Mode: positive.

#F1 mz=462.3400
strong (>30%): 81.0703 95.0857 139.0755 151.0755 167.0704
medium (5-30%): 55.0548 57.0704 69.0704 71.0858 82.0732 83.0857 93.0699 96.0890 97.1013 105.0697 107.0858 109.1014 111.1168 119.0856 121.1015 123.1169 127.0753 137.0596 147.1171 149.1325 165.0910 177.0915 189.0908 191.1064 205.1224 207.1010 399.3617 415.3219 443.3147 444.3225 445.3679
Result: Fragments with one fitting formula: 149.1325 C11H17+, 147.1171 C11H15+, 123.1169 C9H15+, 119.0856 C9H11+, 111.1168 C8H15+, 109.1014 C8H13+, 107.0858 C8H11+, 105.0697 C8H9+, 97.1013 C7H13+, 95.0857 C7H11+, 93.0699 C7H9+, 83.0857 C6H11+, 81.0703 C6H9+, 71.0858 C5H11+, 69.0704 C5H9+, 57.0704 C4H9+, 55.0548 C4H7+. Tentative formulas, best first: C24H48NO7+ (score 0.16, explains 87%). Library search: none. It comes off at 360 s.

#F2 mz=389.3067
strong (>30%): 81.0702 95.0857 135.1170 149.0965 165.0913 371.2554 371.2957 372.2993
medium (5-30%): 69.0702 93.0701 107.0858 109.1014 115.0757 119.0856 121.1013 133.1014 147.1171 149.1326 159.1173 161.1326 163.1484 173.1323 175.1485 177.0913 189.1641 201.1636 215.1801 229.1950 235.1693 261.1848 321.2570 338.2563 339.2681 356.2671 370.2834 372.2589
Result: Composition C25H41O3+; not identified further. This scan alone may not settle the call. It comes off at 323 s.
Assigned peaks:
- m/z 69.0702 C5H9+
- m/z 81.0702 C6H9+
- m/z 93.0701 C7H9+
- m/z 95.0857 C7H11+
- m/z 107.0858 C8H11+
- m/z 109.1014 C8H13+
- m/z 115.0757 C6H11O2+
- m/z 119.0856 C9H11+
- m/z 135.1170 C10H15+
- m/z 147.1171 C11H15+
- m/z 149.0965 C10H13O+
- m/z 149.1326 C11H17+
- m/z 159.1173 C12H15+
- m/z 161.1326 C12H17+
- m/z 163.1484 C12H19+
- m/z 165.0913 C10H13O2+
- m/z 173.1323 C13H17+
- m/z 175.1485 C13H19+
- m/z 177.0913 C11H13O2+
- m/z 189.1641 C14H21+
- m/z 201.1636 C15H21+
- m/z 215.1801 C16H23+
- m/z 229.1950 C17H25+
- m/z 235.1693 C15H23O2+
- m/z 261.1848 C17H25O2+
- m/z 321.2570 C24H33+
- m/z 339.2681 C24H35O+
- m/z 371.2957 C25H39O2+
Candidates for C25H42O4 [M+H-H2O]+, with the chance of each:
- Methyl Deoxycholate, COC(=O)CCC(C)C1CCC2C3CCC4CC(O)CCC4(C)C3CC(O)C12C 0.20
- COC1CCC2(C)C(CCC3C2CC(O)C2(C)C(C(C)CCC(=O)O)CCC32)C1 0.03
- none of these 0.77

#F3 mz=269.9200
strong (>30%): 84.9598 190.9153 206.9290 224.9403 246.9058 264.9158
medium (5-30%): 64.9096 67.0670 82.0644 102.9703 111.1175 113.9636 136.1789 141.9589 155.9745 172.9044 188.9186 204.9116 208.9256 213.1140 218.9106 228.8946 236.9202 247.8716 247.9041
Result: Reads as inorganic or metal-containing ion. It comes off at 471 s.

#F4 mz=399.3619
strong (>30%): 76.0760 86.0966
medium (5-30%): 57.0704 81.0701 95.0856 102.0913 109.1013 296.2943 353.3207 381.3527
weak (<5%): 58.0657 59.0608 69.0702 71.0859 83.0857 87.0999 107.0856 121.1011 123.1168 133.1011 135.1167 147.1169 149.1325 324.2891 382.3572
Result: Neutral losses: H2O to 381.3527. Fragments with one fitting formula: 109.1013 C8H13+, 95.0856 C7H11+, 86.0966 C5H12N+, 81.0701 C6H9+, 76.0760 C3H10NO+, 57.0704 C4H9+. Possible markers: 86.0966 (leucine or isoleucine immonium). No confident formula. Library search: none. It comes off at 329 s.

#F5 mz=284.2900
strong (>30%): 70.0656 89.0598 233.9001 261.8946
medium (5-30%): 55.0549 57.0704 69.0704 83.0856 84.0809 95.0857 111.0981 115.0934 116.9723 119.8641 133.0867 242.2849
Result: Fragments with one fitting formula: 84.0809 C5H10N+, 83.0856 C6H11+, 70.0656 C4H8N+, 69.0704 C5H9+, 57.0704 C4H9+, 55.0549 C4H7+. Possible markers: 84.0809 (lysine or pipecolate immonium), 70.0656 (proline immonium). No confident formula. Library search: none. It comes off at 365 s.

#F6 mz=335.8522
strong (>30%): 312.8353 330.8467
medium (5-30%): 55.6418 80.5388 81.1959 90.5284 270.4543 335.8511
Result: Reads as inorganic or metal-containing ion. This scan alone may not settle the call. It comes off at 477 s.

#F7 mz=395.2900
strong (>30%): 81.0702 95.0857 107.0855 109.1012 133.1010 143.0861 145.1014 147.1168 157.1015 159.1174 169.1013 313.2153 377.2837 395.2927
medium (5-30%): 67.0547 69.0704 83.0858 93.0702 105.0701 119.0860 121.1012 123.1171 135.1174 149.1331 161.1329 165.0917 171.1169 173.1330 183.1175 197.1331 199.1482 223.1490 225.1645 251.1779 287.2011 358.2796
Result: Tentative composition C22H39N2O4+. It comes off at 288 s.
Assigned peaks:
- m/z 67.0547 C5H7+
- m/z 69.0704 C5H9+
- m/z 81.0702 C6H9+
- m/z 83.0858 C6H11+
- m/z 93.0702 C7H9+
- m/z 95.0857 C7H11+
- m/z 105.0701 C8H9+
- m/z 107.0855 C8H11+
- m/z 109.1012 C8H13+
- m/z 119.0860 C9H11+
- m/z 123.1171 C9H15+
- m/z 135.1174 C10H15+
- m/z 143.0861 C11H11+
- m/z 145.1014 C11H13+
- m/z 147.1168 C11H15+
- m/z 149.1331 C11H17+
- m/z 157.1015 C12H13+
- m/z 159.1174 C12H15+
- m/z 161.1329 C12H17+
- m/z 165.0917 C10H13O2+
- m/z 169.1013 C13H13+
- m/z 171.1169 C13H15+
- m/z 173.1330 C13H17+
- m/z 183.1175 C14H15+
- m/z 197.1331 C15H17+
- m/z 199.1482 C15H19+
- m/z 287.2011 C19H27O2+
- m/z 313.2153 C21H29O2+
- m/z 395.2927 precursor

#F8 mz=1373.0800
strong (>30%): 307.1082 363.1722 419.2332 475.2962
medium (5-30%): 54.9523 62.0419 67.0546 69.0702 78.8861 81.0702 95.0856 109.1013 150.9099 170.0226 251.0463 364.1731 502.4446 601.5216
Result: Fragments with one fitting formula: 109.1013 C8H13+, 95.0856 C7H11+, 81.0702 C6H9+, 69.0702 C5H9+, 67.0546 C5H7+. No confident formula. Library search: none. It comes off at 397 s.

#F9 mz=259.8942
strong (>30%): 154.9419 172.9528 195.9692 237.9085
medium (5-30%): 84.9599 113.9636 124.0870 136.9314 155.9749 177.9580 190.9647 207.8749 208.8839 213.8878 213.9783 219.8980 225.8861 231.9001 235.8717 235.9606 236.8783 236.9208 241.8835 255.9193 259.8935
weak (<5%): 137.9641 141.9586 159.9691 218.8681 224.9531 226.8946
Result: Reads as inorganic or metal-containing ion. It comes off at 467 s.

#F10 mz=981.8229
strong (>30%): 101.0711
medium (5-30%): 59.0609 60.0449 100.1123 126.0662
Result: Fragments with one fitting formula: 101.0711 C4H9N2O+, 100.1123 C6H14N+, 60.0449 C2H6NO+, 59.0609 C2H7N2+. No confident formula. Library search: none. It comes off at 425 s.

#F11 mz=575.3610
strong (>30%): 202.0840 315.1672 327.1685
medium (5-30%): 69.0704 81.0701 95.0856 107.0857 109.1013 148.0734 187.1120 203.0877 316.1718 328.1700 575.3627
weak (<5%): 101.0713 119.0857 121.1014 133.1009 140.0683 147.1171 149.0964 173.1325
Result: Fragments with one fitting formula: 109.1013 C8H13+, 107.0857 C8H11+, 95.0856 C7H11+, 81.0701 C6H9+, 69.0704 C5H9+. No confident formula. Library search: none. It comes off at 301 s.

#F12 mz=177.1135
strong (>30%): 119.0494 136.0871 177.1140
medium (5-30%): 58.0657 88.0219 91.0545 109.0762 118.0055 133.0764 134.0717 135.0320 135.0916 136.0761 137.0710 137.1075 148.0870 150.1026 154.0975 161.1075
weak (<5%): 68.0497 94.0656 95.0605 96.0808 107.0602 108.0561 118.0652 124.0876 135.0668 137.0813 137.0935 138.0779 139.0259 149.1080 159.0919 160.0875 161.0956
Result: Composition C9H13N4+; not identified further. It comes off at 412 s.
Assigned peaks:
- m/z 58.0657 C3H8N+
- m/z 68.0497 C4H6N+
- m/z 91.0545 C7H7+
- m/z 94.0656 C6H8N+
- m/z 95.0605 C5H7N2+
- m/z 96.0808 C6H10N+
- m/z 107.0602 C6H7N2+
- m/z 108.0561 C5H6N3+
- m/z 109.0762 C6H9N2+
- m/z 118.0652 C8H8N+
- m/z 124.0876 C6H10N3+
- m/z 133.0764 C8H9N2+
- m/z 134.0717 C7H8N3+
- m/z 135.0668 C6H7N4+
- m/z 135.0916 C8H11N2+
- m/z 136.0871 C7H10N3+
- m/z 137.1075 C8H13N2+
- m/z 148.0870 C8H10N3+
- m/z 150.1026 C8H12N3+
- m/z 160.0875 C9H10N3+
- m/z 177.1140 precursor

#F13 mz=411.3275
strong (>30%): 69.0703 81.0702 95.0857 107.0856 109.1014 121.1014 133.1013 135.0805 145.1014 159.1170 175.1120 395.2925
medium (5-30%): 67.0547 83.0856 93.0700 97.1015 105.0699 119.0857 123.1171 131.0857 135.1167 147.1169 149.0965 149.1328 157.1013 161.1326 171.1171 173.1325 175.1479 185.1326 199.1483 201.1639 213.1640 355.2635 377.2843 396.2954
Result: Tentative composition C28H43O2+. This scan alone may not settle the call. It comes off at 294 s.
Assigned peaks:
- m/z 67.0547 C5H7+
- m/z 69.0703 C5H9+
- m/z 81.0702 C6H9+
- m/z 83.0856 C6H11+
- m/z 93.0700 C7H9+
- m/z 95.0857 C7H11+
- m/z 97.1015 C7H13+
- m/z 105.0699 C8H9+
- m/z 107.0856 C8H11+
- m/z 109.1014 C8H13+
- m/z 119.0857 C9H11+
- m/z 123.1171 C9H15+
- m/z 131.0857 C10H11+
- m/z 135.0805 C9H11O+
- m/z 135.1167 C10H15+
- m/z 145.1014 C11H13+
- m/z 147.1169 C11H15+
- m/z 149.0965 C10H13O+
- m/z 149.1328 C11H17+
- m/z 157.1013 C12H13+
- m/z 159.1170 C12H15+
- m/z 161.1326 C12H17+
- m/z 171.1171 C13H15+
- m/z 173.1325 C13H17+
- m/z 175.1120 C12H15O+
- m/z 175.1479 C13H19+
- m/z 185.1326 C14H17+
- m/z 199.1483 C15H19+
- m/z 201.1639 C15H21+
- m/z 213.1640 C16H21+
- m/z 355.2635 C24H35O2+
- m/z 377.2843 C27H37O+
- m/z 395.2925 C27H39O2+
Candidates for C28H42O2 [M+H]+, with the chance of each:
- beta-Tocotrienol, CC(C)=CCCC(C)=CCCC(C)=CCCC1(C)CCc2c(C)c(O)cc(C)c2O1 0.06
- gamma-Tocotrienol, CC(C)=CCCC(C)=CCCC(C)=CCCC1(C)CCc2cc(O)c(C)c(C)c2O1 0.05
- calicoferol D, CC(=CCC(C)C)C(C)C1CCC2C(CCc3cc(O)ccc3C)C(=O)CCC12C 0.03
- none of these 0.86

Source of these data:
Organism: Rattus norvegicus
MS platform: Q Exactive
Study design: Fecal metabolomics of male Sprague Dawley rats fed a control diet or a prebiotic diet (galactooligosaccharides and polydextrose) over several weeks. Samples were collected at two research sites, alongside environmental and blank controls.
Material: feces
Title: ONR RatStudy
Tags: Sleep Deprivation
